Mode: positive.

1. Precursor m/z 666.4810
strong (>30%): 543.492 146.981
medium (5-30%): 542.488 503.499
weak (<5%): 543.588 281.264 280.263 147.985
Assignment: Tentative composition C36H70NNaO6P+. This scan alone may not settle the call. Retention 17.2 min.

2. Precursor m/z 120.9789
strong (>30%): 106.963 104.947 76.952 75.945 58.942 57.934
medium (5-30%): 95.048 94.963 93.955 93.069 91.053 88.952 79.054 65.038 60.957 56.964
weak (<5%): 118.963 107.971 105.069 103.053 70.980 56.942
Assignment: Likely inorganic or metal-containing ion. Estimated probability 0.80. Retention 17.2 min.

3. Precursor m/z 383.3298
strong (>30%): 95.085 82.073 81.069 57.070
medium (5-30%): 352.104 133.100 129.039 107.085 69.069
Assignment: Tentative composition C27H43O+. Estimated probability 0.89. Retention 17.1 min.
Fragment ions: 133.100 C10H13+ | 107.085 C8H11+ | 95.085 C7H11+ | 81.069 C6H9+ | 69.069 C5H9+ | 57.070 C4H9+
Ranked candidates: 3,5-cholestadien-7-one, CC(C)CCCC(C)C1CCC2C3C(=O)C=C4C=CCCC4(C)C3CCC12C as [M+H]+, p=0.43 | CC(C)CCCC(C)C1CCC2C3C(O)C4OC45CC(O)CCC5(C)C3CCC12C as [M+H-2H2O]+, p=0.07 | CC(C)CCCC(C)C1CCC2C3C(C=O)=C4C=CCCC4(C)C3CCC12C as [M+H]+, p=0.06 | not listed, p=0.44

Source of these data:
Organism or sample type: Homo sapiens
Mass spectrometer: Orbitrap Fusion Lumos
Method: C18 HSS T3, positive mode
Material: plasma (NIST SRM 1950)
Extract: cold ethanol protein precipitation
Project: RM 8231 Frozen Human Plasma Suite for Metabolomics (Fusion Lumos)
